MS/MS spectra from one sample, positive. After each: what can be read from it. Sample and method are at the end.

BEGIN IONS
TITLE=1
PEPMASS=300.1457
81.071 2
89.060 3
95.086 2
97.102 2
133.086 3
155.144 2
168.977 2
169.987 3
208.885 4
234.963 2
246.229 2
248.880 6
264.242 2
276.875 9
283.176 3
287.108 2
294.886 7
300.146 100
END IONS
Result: Best ion formula, uncertain: C14H22NO6+. The call may need more than this one scan. The spectrum may be mixed. Observed at 23.8 min. Energy setting: 25.

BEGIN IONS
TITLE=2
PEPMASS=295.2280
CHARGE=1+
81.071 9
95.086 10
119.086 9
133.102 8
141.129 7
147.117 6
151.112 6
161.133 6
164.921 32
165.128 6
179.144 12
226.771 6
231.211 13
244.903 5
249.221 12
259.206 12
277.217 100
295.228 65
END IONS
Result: Ion formula C18H31O3+; adduct and structure open. Observed at 23.8 min. Energy setting: 25.

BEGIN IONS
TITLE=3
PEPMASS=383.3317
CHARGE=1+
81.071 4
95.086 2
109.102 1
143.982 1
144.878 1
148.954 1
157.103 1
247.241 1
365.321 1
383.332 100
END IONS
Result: C27H43O+; most likely C27H42O as [M+H]+. No structure assigned. Likely class: Steroids and steroid derivatives. Estimated probability 0.79. Observed at 23.8 min. Energy setting: 25.
Structure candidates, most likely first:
- 0.51 3,5-cholestadien-7-one, CC(C)CCCC(C)C1CCC2C3C(=O)C=C4C=CCCC4(C)C3CCC12C as [M+H]+
- 0.13 CC(C)CCCC(C)C1CCC2C3=CC=C4CC(=O)CCC4(C)C3CCC21C as [M+H]+
- 0.04 7-Oxocholesterol, CC(C)CCCC(C)C1CCC2C3C(=O)C=C4CC(O)CCC4(C)C3CCC12C as [M+H-H2O]+
- 0.04 CC(C)CCCC(C)C1CCC2C3C(C=O)=C4C=CCCC4(C)C3CCC12C as [M+H]+
- 0.28 other
Peak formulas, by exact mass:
- 383.332: precursor
- 157.103: C12H13+
- 109.102: C8H13+
- 95.086: C7H11+
- 81.071: C6H9+

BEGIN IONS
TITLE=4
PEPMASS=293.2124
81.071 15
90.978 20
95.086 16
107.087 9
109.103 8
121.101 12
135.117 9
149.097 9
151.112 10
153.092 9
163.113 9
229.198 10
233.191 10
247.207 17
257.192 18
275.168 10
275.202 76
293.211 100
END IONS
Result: Mass differences fit 2 H2O to 257.192, CH2O2 to 247.207, CH2O2 + H2O to 229.198. Fragments with one fitting formula: 163.113 C11H15O+, 149.097 C10H13O+, 135.117 C10H15+, 107.087 C8H11+, 95.086 C7H11+, 81.071 C6H9+. No confident formula. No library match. Observed at 23.8 min. Energy setting: 25.

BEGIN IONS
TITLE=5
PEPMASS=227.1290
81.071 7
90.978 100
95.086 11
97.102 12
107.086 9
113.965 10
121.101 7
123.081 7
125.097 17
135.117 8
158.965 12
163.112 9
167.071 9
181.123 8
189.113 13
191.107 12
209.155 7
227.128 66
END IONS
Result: Fragments with one fitting formula: 135.117 C10H15+, 125.097 C8H13O+, 123.081 C8H11O+, 107.086 C8H11+, 97.102 C7H13+, 95.086 C7H11+, 81.071 C6H9+. No confident formula. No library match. The spectrum may be mixed. Observed at 23.8 min. Energy setting: 25.

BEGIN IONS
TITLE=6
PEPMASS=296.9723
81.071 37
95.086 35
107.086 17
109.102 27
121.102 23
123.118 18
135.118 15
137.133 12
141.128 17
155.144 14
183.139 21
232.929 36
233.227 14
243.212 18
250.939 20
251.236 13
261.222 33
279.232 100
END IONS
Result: Fragments with one fitting formula: 95.086 C7H11+, 81.071 C6H9+. No confident formula. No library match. The spectrum may be mixed. Observed at 23.8 min. Energy setting: 25.

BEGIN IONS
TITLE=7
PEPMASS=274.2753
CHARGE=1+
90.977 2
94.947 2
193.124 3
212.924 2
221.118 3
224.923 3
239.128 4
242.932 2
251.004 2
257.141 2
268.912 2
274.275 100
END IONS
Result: Best ion formula, uncertain: C16H36NO2+. Observed at 23.9 min. Energy setting: 25.

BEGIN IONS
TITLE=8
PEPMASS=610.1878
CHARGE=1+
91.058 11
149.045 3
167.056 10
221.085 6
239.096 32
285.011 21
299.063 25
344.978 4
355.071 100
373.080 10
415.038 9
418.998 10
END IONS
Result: Reads as siloxane background ion. Estimated probability 0.95. Observed at 23.9 min. Energy setting: 25.

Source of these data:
Sample origin: Mus musculus
Acquired on: Thermo Q Exactive Plus Orbitrap
Study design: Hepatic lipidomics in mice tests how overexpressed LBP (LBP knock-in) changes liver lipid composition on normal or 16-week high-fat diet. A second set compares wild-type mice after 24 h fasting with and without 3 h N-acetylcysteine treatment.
Material: liver
Treatment: high-fat diet
Method: positive mode, reversed phase C18
Time: 16 weeks
Genotype: LBP overexpression knock-in (LBP KI/KI)
Dataset: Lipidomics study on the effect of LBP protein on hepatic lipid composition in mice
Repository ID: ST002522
